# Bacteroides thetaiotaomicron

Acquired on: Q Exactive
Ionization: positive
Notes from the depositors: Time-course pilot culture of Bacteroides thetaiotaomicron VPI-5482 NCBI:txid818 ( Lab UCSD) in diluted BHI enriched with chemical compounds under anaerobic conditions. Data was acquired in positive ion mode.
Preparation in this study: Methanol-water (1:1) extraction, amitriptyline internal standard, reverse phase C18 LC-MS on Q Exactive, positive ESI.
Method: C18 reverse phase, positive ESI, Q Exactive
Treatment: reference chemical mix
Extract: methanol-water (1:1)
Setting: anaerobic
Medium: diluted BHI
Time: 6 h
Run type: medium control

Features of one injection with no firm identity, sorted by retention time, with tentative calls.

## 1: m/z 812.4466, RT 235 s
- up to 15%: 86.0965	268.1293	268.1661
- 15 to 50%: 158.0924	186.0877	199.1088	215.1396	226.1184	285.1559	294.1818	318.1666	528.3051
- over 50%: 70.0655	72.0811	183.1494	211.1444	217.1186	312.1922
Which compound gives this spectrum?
Tentative composition C36H62N9O12+. This scan alone may not settle the call. (p = 0.65).
Annotated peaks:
294.1818 = C15H24N3O3+
268.1661 = C13H22N3O3+
268.1293 = C12H18N3O4+
226.1184 = C10H16N3O3+
215.1396 = C10H19N2O3+
211.1444 = C11H19N2O2+
199.1088 = C9H15N2O3+
186.0877 = C7H12N3O3+
183.1494 = C10H19N2O+
158.0924 = C6H12N3O2+
86.0965 = C5H12N+
72.0811 = C4H10N+
70.0655 = C4H8N+

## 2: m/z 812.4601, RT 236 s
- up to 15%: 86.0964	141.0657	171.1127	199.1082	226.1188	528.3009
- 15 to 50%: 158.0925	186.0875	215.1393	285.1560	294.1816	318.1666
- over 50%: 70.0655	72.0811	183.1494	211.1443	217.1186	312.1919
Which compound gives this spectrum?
Small ions: 158.0925 C6H12N3O2+, 141.0657 C6H9N2O2+, 86.0964 C5H12N+, 72.0811 C4H10N+, 70.0655 C4H8N+. Commonly read as 70.0655 (proline immonium), though other structures fit.

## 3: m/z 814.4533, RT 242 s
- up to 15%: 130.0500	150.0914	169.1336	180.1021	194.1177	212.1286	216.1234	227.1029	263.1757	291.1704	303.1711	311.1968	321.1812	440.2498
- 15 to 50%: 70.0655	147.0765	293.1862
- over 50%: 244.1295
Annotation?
Small ions: 147.0765 C5H11N2O3+, 130.0500 C5H8NO3+, 70.0655 C4H8N+. Commonly read as 70.0655 (proline immonium), though other structures fit.

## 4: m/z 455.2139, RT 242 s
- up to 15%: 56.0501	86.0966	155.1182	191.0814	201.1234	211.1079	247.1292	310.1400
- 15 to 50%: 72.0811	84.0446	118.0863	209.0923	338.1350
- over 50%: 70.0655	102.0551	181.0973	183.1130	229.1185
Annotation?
C20H31N4O8+; most likely C20H30N4O8 as [M+H]+. No structure assigned. Class: Polypeptides. (p = 0.87).
Structure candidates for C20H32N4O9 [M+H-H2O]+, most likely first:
CC(C)C(NC(=O)C(CCC(=O)O)NC(=O)C1CCCN1C(=O)C(N)CCC(=O)O)C(=O)O (in silico): 0.10
other: 0.90
Annotated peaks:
338.1350 = C15H20N3O6+
247.1292 = C10H19N2O5+
229.1185 = C10H17N2O4+
211.1079 = C10H15N2O3+
209.0923 = C10H13N2O3+
191.0814 = C10H11N2O2+
183.1130 = C9H15N2O2+
181.0973 = C9H13N2O2+
155.1182 = C8H15N2O+
118.0863 = C5H12NO2+
102.0551 = C4H8NO2+
84.0446 = C4H6NO+
72.0811 = C4H10N+
70.0655 = C4H8N+

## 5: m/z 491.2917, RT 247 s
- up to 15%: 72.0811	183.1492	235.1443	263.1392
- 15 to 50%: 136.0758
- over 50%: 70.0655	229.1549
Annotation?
Small ions: 136.0758 C8H10NO+, 70.0655 C4H8N+. Commonly read as 136.0758 (tyrosine immonium), 70.0655 (proline immonium), though other structures fit. Ranked ion formulas (unconfirmed): C30H39N2O4+ (score 0.27, explains 100%).

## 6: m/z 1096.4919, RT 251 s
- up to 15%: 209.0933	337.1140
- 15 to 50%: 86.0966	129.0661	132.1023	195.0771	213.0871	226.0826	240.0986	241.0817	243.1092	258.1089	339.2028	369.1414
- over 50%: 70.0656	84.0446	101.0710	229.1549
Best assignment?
Small ions: 132.1023 C6H14NO2+, 129.0661 C5H9N2O2+, 101.0710 C4H9N2O+, 86.0966 C5H12N+, 84.0446 C4H6NO+, 70.0656 C4H8N+. Commonly read as 86.0966 (leucine or isoleucine immonium), 84.0446 (glutamate or glutamine fragment), 70.0656 (proline immonium), though other structures fit.

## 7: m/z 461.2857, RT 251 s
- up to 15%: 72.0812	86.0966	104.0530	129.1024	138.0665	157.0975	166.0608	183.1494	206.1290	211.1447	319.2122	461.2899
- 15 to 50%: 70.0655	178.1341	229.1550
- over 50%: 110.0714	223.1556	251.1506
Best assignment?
Small ions: 129.1024 C6H13N2O+, 86.0966 C5H12N+, 72.0812 C4H10N+, 70.0655 C4H8N+. Commonly read as 70.0655 (proline immonium), though other structures fit.

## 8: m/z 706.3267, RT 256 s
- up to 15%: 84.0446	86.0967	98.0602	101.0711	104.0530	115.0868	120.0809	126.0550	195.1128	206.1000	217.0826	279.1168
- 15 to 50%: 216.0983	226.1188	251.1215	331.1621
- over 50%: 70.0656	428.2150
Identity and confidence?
C32H48N7O9S+; most likely C32H47N7O9S as [M+H]+. No structure assigned. This scan alone may not settle the call. (p = 0.71).
Structure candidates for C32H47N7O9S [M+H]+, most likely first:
CSCCC(N)C(=O)NC(Cc1ccccc1)C(=O)N1CCCC1C(=O)N1CCCC1C(=O)NC(CCC(N)=O)C(=O)NC(CO)C(=O)O (in silico): 0.11
other: 0.89
Annotated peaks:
428.2150 = C18H30N5O7+
331.1621 = C13H23N4O6+
251.1215 = C13H19N2OS+
226.1188 = C10H16N3O3+
195.1128 = C10H15N2O2+
126.0550 = C6H8NO2+
120.0809 = C8H10N+
115.0868 = C5H11N2O+
104.0530 = C4H10NS+
101.0711 = C4H9N2O+
98.0602 = C5H8NO+
86.0967 = C5H12N+
84.0446 = C4H6NO+
70.0656 = C4H8N+

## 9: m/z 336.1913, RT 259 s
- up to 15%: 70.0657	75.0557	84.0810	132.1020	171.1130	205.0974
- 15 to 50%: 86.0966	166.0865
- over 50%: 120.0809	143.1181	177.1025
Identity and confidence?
Tentatively Gly-Leu-Phe, CC(C)CC(NC(=O)CN)C(=O)NC(Cc1ccccc1)C(=O)O or a related isomer (C17H25N3O4, [M+H]+). (p = 0.52).
Structure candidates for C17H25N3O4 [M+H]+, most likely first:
Gly-Leu-Phe, CC(C)CC(NC(=O)CN)C(=O)NC(Cc1ccccc1)C(=O)O: 0.29
Gly-Phe-Leu, CC(C)CC(NC(=O)C(Cc1ccccc1)NC(=O)CN)C(=O)O: 0.05
Gly-Phe-Ile, CCC(C)C(NC(=O)C(Cc1ccccc1)NC(=O)CN)C(=O)O: 0.05
Gly-Ile-Phe, CCC(C)C(NC(=O)CN)C(=O)NC(Cc1ccccc1)C(=O)O: 0.05
other: 0.56
Annotated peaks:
205.0974 = C11H13N2O2+
177.1025 = C10H13N2O+
171.1130 = C8H15N2O2+
166.0865 = C9H12NO2+
143.1181 = C7H15N2O+
132.1020 = C6H14NO2+
120.0809 = C8H10N+
86.0966 = C5H12N+
75.0557 = C2H7N2O+

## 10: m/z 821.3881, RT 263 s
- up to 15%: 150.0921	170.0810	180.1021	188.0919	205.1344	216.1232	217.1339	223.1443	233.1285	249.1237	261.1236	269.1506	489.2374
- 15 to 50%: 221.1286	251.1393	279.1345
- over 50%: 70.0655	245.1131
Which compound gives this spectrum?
Tentative composition C38H57N6O14+. (p = 0.72).
Annotated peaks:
261.1236 = C14H17N2O3+
251.1393 = C13H19N2O3+
249.1237 = C13H17N2O3+
245.1131 = C10H17N2O5+
223.1443 = C12H19N2O2+
221.1286 = C12H17N2O2+
217.1339 = C13H17N2O+
216.1232 = C10H18NO4+
205.1344 = C12H17N2O+
180.1021 = C10H14NO2+
150.0921 = C9H12NO+
70.0655 = C4H8N+

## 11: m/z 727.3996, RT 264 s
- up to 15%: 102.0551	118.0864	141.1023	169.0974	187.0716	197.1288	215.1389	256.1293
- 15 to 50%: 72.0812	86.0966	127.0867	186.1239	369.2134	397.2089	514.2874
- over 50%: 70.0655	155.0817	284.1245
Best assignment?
Tentative composition C32H55N8O11+. (p = 0.64).
Annotated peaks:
514.2874 = C23H40N5O8+
215.1389 = C10H19N2O3+
197.1288 = C10H17N2O2+
187.0716 = C7H11N2O4+
186.1239 = C8H16N3O2+
169.0974 = C8H13N2O2+
155.0817 = C7H11N2O2+
141.1023 = C7H13N2O+
127.0867 = C6H11N2O+
118.0864 = C5H12NO2+
102.0551 = C4H8NO2+
86.0966 = C5H12N+
72.0812 = C4H10N+
70.0655 = C4H8N+

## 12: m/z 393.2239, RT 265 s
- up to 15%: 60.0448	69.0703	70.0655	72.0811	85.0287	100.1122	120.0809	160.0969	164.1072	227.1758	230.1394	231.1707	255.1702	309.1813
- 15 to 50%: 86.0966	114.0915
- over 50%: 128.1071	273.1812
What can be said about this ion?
C17H33N2O8+; most likely C17H32N2O8 as [M+H]+. No structure assigned. Class: Carboxylic acids and derivatives. (p = 0.88).
Annotated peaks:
309.1813 = C16H25N2O4+ (CH8O4 lost)
273.1812 = C13H25N2O4+
231.1707 = C11H23N2O3+
227.1758 = C12H23N2O2+
128.1071 = C7H14NO+
120.0809 = C8H10N+
114.0915 = C6H12NO+
100.1122 = C6H14N+
86.0966 = C5H12N+
72.0811 = C4H10N+
70.0655 = C4H8N+

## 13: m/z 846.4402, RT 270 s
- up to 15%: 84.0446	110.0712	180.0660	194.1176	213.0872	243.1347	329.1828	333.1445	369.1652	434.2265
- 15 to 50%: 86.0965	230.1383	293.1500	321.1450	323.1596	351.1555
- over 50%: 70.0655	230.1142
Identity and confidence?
Small ions: 110.0712 C5H8N3+, 86.0965 C5H12N+, 84.0446 C4H6NO+, 70.0655 C4H8N+. Commonly read as 86.0965 (leucine or isoleucine immonium), 70.0655 (proline immonium), though other structures fit.

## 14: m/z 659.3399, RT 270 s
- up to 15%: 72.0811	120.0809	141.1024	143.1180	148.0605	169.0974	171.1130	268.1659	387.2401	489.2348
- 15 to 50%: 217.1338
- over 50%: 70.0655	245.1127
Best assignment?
Likely CC(NC(=O)C(N)C(C)C)C(=O)N1CCCC1C(=O)NC(Cc1ccccc1)C(=O)N1CCCC1C(=O)NC(CCC(=O)O)C(=O)O or a close isomer (C32H46N6O9, [M+H]+). Class: Carboxylic acids and derivatives. (p = 0.74).
Structure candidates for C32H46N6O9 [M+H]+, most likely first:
CC(NC(=O)C(N)C(C)C)C(=O)N1CCCC1C(=O)NC(Cc1ccccc1)C(=O)N1CCCC1C(=O)NC(CCC(=O)O)C(=O)O: 0.74
other: 0.26
Annotated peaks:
268.1659 = C13H22N3O3+
245.1127 = C10H17N2O5+
217.1338 = C13H17N2O+
171.1130 = C8H15N2O2+
120.0809 = C8H10N+
72.0811 = C4H10N+
70.0655 = C4H8N+

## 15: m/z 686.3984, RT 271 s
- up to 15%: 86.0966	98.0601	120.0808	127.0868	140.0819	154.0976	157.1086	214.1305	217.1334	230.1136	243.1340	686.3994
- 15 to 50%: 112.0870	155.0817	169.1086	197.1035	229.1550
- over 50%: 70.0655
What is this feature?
Tentative composition C33H52N9O7+. (p = 0.76).
Annotated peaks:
686.3994 = C33H52N9O7+ precursor
230.1136 = C9H16N3O4+
229.1550 = C11H21N2O3+
217.1334 = C13H17N2O+
197.1035 = C8H13N4O2+
169.1086 = C7H13N4O+
157.1086 = C6H13N4O+
155.0817 = C7H11N2O2+
154.0976 = C7H12N3O+
140.0819 = C6H10N3O+
127.0868 = C6H11N2O+
112.0870 = C5H10N3+
86.0966 = C5H12N+
70.0655 = C4H8N+
